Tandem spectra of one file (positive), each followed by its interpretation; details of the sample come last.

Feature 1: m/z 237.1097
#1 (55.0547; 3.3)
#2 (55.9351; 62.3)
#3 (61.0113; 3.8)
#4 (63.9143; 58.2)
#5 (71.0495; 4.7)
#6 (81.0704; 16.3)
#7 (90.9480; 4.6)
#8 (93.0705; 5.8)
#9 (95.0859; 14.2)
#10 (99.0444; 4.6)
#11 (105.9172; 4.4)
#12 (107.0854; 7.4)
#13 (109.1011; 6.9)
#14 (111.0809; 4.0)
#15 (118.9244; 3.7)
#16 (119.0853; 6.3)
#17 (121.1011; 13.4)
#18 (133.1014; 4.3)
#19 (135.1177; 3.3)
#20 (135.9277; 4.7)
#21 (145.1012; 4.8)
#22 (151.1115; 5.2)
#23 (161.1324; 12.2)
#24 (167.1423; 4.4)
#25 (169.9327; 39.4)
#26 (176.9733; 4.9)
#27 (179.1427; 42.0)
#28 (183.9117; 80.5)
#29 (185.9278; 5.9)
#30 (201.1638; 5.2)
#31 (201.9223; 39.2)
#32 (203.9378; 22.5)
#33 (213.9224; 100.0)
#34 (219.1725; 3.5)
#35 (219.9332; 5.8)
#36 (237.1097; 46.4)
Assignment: Reads as inorganic or metal-containing ion. Retention time: 186 s.

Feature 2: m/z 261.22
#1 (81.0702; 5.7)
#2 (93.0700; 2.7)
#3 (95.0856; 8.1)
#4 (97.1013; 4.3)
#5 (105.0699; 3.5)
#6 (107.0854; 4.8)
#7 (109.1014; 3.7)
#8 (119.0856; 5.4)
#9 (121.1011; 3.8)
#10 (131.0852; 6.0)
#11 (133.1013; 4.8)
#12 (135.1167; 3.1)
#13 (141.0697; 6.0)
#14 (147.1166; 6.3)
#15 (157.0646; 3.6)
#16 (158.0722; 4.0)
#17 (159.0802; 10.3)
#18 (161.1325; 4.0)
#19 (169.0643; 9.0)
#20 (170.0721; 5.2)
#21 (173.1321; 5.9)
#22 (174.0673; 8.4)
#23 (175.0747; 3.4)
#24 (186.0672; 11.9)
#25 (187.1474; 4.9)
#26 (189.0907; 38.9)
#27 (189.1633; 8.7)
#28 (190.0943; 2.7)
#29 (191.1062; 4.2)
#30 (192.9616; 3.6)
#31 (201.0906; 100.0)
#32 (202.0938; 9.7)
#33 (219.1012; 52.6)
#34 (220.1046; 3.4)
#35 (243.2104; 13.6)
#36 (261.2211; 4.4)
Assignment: Low-mass fragments fit 173.1321 C13H17+, 131.0852 C10H11+, 119.0856 C9H11+, 95.0856 C7H11+, 81.0702 C6H9+. Retention time: 169 s.

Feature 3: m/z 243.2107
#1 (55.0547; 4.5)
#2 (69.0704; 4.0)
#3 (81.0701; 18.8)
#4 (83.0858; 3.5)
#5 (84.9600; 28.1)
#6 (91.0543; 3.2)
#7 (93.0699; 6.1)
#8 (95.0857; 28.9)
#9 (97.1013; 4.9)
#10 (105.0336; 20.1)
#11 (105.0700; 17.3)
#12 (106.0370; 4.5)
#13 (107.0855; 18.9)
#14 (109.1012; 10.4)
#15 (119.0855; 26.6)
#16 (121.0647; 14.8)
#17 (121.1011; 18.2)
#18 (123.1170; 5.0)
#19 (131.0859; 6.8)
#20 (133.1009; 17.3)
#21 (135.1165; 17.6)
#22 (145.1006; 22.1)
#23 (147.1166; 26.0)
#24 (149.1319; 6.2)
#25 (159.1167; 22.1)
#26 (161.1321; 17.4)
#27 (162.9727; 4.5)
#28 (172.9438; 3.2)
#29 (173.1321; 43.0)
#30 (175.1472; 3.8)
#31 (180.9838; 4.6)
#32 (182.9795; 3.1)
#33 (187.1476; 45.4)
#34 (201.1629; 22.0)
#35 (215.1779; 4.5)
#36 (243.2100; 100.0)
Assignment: Low-mass fragments fit 173.1321 C13H17+, 161.1321 C12H17+, 159.1167 C12H15+, 131.0859 C10H11+, 119.0855 C9H11+, 109.1012 C8H13+, 107.0855 C8H11+, 105.0700 C8H9+, 97.1013 C7H13+, 95.0857 C7H11+, 93.0699 C7H9+, 91.0543 C7H7+, 83.0858 C6H11+, 81.0701 C6H9+, 69.0704 C5H9+, 55.0547 C4H7+. Retention time: 170 s.

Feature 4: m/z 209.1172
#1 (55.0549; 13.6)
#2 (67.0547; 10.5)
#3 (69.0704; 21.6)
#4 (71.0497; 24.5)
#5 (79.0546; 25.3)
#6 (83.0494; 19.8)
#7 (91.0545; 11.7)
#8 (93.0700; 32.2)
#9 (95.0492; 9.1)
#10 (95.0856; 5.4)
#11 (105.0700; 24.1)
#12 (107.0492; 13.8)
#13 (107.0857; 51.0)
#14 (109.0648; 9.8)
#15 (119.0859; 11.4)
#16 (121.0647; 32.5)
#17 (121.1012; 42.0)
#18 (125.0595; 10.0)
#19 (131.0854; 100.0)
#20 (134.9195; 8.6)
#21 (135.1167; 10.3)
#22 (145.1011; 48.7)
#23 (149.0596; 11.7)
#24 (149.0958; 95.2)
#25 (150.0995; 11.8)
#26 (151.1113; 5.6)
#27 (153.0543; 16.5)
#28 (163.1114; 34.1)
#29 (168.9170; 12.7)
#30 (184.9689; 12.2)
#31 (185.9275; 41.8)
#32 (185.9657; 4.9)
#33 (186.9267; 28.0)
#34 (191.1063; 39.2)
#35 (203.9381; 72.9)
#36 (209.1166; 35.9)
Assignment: Low-mass fragments fit 145.1011 C11H13+, 131.0854 C10H11+, 125.0595 C7H9O2+, 121.0647 C8H9O+, 119.0859 C9H11+, 109.0648 C7H9O+, 107.0857 C8H11+, 107.0492 C7H7O+, 105.0700 C8H9+, 95.0856 C7H11+, 95.0492 C6H7O+, 93.0700 C7H9+, 91.0545 C7H7+, 83.0494 C5H7O+, 79.0546 C6H7+, 71.0497 C4H7O+, 69.0704 C5H9+, 67.0547 C5H7+, 55.0549 C4H7+. Retention time: 166 s.

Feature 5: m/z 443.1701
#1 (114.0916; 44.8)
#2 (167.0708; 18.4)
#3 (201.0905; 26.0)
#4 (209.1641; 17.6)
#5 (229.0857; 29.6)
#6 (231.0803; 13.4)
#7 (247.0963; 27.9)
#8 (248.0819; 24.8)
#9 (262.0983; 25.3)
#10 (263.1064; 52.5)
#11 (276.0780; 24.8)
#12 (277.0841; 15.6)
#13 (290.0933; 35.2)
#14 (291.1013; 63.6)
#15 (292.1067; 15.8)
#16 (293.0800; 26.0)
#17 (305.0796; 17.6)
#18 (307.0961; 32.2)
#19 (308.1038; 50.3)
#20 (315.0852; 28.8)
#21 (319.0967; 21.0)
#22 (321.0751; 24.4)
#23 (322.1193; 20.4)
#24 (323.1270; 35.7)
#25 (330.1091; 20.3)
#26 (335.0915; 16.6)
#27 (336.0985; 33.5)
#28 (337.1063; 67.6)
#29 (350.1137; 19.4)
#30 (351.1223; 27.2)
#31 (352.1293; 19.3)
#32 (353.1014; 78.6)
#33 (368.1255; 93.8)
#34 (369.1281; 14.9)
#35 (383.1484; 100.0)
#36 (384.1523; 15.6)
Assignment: Low-mass fragments fit 167.0708 C9H11O3+, 114.0916 C6H12NO+. Retention time: 155 s.

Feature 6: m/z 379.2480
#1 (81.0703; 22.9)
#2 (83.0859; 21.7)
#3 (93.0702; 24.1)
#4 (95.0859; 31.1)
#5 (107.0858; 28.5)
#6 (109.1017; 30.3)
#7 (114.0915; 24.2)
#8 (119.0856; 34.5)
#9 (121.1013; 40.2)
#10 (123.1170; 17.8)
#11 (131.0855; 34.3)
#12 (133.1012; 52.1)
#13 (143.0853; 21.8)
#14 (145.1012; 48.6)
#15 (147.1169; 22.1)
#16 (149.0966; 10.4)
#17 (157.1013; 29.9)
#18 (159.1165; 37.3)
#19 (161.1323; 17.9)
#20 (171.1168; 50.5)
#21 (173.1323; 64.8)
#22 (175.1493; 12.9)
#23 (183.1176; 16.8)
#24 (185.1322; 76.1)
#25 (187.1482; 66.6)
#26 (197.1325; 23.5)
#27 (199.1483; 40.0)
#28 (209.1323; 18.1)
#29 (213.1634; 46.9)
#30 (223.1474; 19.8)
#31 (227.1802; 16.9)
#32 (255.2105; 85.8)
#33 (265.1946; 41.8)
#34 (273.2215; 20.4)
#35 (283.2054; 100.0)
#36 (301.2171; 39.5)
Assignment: Low-mass fragments fit 173.1323 C13H17+, 171.1168 C13H15+, 161.1323 C12H17+, 159.1165 C12H15+, 157.1013 C12H13+, 149.0966 C10H13O+, 145.1012 C11H13+, 143.0853 C11H11+, 131.0855 C10H11+, 119.0856 C9H11+, 114.0915 C6H12NO+, 109.1017 C8H13+, 107.0858 C8H11+, 95.0859 C7H11+, 93.0702 C7H9+, 83.0859 C6H11+, 81.0703 C6H9+. Retention time: 172 s.

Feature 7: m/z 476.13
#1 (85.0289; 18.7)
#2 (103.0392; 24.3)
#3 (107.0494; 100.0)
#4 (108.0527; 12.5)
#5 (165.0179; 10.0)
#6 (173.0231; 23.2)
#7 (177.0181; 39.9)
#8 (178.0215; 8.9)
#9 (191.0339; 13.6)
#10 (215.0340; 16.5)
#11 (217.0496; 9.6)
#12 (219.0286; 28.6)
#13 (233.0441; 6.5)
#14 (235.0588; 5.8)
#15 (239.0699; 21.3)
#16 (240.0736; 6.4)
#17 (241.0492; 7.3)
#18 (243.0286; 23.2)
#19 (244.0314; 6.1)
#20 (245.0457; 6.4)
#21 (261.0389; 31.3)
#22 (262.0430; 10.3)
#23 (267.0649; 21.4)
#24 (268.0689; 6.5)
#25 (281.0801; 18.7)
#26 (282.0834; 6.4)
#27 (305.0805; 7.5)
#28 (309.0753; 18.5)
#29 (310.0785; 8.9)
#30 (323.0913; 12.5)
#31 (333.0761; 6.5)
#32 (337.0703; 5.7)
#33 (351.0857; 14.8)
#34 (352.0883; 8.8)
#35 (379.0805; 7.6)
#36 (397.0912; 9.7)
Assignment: Low-mass fragments fit 107.0494 C7H7O+, 103.0392 C4H7O3+, 85.0289 C4H5O2+. Retention time: 114 s.

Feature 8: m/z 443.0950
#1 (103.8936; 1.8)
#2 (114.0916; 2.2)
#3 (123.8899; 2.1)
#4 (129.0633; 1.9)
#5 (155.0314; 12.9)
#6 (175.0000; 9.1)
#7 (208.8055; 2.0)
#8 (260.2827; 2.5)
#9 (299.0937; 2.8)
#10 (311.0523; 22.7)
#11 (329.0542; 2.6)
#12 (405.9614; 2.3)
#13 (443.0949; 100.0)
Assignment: Low-mass fragments fit 114.0916 C6H12NO+. Retention time: 121 s.

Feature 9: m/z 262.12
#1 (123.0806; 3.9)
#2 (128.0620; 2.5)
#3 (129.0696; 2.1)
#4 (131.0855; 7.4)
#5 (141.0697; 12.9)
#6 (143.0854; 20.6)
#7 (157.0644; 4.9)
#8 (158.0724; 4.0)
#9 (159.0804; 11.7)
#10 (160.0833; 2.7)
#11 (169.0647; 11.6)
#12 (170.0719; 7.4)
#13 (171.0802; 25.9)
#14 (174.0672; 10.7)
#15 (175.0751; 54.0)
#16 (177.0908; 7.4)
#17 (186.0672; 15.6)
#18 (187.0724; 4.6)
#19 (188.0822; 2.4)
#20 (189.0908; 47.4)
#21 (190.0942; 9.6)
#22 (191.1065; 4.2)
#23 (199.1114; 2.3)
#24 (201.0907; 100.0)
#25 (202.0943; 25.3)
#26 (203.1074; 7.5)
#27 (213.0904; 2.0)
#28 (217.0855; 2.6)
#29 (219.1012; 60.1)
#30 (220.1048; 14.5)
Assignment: Likely calcium adduct ion: CaC9H22N2O4+. Retention time: 182 s.

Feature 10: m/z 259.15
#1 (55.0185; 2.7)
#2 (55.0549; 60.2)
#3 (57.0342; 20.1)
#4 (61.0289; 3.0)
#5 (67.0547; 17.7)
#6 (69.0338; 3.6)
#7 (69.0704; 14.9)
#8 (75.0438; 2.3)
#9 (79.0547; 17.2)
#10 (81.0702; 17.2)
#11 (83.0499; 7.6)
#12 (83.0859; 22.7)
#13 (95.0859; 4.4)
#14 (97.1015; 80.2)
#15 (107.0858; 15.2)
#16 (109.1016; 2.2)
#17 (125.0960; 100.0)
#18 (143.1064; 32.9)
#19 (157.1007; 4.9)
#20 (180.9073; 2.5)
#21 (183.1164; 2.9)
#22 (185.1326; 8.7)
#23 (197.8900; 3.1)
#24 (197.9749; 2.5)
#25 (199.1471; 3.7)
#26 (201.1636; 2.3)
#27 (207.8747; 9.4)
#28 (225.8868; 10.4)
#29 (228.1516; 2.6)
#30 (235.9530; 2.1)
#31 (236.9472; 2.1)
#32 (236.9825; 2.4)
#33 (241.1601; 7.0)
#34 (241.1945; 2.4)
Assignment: Low-mass fragments fit 107.0858 C8H11+, 97.1015 C7H13+, 83.0859 C6H11+, 81.0702 C6H9+, 79.0547 C6H7+, 69.0704 C5H9+, 67.0547 C5H7+, 57.0342 C3H5O+, 55.0549 C4H7+. Retention time: 178 s.

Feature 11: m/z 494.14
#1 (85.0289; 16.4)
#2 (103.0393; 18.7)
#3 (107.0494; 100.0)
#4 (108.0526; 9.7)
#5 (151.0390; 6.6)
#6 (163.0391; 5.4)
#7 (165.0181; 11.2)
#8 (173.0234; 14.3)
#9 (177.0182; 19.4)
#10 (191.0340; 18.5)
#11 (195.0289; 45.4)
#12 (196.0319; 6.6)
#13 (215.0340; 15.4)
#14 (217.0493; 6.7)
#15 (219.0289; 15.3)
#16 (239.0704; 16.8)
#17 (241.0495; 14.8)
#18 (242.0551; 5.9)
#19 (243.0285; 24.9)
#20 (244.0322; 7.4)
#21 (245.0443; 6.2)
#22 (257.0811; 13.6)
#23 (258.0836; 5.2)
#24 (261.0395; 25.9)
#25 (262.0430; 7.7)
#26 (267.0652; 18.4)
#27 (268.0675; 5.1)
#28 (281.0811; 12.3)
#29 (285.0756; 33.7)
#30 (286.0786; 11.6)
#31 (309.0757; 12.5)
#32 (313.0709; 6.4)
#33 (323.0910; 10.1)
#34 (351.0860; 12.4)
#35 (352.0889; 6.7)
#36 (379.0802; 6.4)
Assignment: Low-mass fragments fit 107.0494 C7H7O+, 103.0393 C4H7O3+, 85.0289 C4H5O2+. Retention time: 114 s.

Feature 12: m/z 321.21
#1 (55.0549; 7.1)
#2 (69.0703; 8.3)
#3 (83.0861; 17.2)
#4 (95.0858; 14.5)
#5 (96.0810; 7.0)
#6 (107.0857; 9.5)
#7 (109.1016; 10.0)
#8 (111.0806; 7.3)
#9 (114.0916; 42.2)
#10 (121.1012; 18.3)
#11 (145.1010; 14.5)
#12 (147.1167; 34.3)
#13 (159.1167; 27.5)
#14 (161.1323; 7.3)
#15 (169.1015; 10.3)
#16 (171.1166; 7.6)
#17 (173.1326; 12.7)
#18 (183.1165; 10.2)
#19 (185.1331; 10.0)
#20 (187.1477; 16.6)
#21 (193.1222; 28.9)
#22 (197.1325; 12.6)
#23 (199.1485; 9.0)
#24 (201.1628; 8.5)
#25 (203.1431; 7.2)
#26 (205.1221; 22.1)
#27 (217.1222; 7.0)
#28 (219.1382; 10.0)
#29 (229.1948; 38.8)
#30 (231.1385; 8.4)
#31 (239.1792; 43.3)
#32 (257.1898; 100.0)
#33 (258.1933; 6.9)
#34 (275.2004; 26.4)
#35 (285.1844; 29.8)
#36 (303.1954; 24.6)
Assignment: Low-mass fragments fit 173.1326 C13H17+, 171.1166 C13H15+, 161.1323 C12H17+, 159.1167 C12H15+, 145.1010 C11H13+, 114.0916 C6H12NO+, 111.0806 C7H11O+, 109.1016 C8H13+, 107.0857 C8H11+, 96.0810 C6H10N+, 95.0858 C7H11+, 83.0861 C6H11+, 69.0703 C5H9+, 55.0549 C4H7+. Retention time: 152 s.

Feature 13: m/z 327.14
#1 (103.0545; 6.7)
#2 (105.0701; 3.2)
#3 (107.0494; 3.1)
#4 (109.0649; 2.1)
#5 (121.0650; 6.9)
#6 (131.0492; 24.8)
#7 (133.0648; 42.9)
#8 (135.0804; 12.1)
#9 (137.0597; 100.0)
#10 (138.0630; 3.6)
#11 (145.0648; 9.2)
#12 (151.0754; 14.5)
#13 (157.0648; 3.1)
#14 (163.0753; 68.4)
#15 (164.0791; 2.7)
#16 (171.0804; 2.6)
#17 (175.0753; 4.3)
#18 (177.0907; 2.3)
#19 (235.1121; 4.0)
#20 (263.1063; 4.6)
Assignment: Low-mass fragments fit 135.0804 C9H11O+, 121.0650 C8H9O+, 103.0545 C8H7+. Retention time: 173 s.

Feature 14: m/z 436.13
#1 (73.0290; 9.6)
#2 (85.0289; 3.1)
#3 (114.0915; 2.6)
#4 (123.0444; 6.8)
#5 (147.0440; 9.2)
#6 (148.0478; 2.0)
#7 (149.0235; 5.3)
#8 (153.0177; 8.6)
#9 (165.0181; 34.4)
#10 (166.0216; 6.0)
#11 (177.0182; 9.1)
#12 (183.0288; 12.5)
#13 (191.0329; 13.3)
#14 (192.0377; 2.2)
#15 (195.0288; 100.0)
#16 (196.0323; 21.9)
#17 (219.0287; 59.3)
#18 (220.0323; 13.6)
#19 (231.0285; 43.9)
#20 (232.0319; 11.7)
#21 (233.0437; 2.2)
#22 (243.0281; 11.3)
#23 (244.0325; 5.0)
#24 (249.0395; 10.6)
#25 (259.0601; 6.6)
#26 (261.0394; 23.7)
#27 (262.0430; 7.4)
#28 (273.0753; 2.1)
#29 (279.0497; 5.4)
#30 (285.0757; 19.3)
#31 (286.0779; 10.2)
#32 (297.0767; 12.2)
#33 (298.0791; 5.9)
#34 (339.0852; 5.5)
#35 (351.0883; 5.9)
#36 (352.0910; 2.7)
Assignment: Low-mass fragments fit 123.0444 C7H7O2+, 73.0290 C3H5O2+. Retention time: 108 s.

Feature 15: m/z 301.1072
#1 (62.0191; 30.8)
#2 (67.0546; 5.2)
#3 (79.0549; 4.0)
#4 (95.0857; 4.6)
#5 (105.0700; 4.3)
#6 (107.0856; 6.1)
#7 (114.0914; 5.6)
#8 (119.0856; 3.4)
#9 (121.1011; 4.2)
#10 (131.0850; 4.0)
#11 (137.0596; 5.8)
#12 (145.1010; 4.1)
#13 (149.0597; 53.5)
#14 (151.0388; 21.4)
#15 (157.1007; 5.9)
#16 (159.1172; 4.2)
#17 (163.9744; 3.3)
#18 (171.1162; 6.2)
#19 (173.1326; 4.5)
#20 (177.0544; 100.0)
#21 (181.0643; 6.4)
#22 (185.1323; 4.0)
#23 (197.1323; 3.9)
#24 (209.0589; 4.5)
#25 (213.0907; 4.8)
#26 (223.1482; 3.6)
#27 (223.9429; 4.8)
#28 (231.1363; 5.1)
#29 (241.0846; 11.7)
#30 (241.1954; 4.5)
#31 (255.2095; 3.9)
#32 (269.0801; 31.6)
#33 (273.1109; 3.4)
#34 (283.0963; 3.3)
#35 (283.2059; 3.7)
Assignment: Low-mass fragments fit 114.0914 C6H12NO+, 107.0856 C8H11+, 67.0546 C5H7+. Retention time: 185 s.

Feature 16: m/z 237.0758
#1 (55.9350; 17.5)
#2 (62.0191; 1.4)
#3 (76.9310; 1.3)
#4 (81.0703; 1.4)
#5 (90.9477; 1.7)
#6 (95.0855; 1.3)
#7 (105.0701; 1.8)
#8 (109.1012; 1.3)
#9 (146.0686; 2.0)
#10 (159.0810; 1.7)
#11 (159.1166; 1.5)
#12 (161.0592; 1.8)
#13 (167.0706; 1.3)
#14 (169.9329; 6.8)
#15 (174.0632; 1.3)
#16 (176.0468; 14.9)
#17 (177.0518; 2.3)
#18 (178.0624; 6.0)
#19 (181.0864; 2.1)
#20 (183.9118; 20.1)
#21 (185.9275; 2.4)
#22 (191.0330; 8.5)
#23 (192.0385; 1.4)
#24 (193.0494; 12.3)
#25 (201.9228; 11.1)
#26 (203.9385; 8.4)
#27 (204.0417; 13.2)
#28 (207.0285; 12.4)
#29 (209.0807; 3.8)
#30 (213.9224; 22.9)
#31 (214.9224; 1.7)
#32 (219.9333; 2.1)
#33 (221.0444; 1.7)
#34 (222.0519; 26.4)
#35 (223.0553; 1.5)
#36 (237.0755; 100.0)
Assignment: Low-mass fragments fit 167.0706 C9H11O3+, 105.0701 C8H9+, 95.0855 C7H11+, 81.0703 C6H9+. Retention time: 176 s.

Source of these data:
Organism: Euphorbiaceae
MS platform: Q-Exactive Plus
Preparation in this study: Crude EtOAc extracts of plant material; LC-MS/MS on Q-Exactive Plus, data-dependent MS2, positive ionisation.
Setting: New Caledonia
Extract: ethyl acetate
Material: plant crude extract
Method: Q-Exactive Plus, ddMS2, positive mode
Title: New Caledonian Euphorbiaceae part2
Accession: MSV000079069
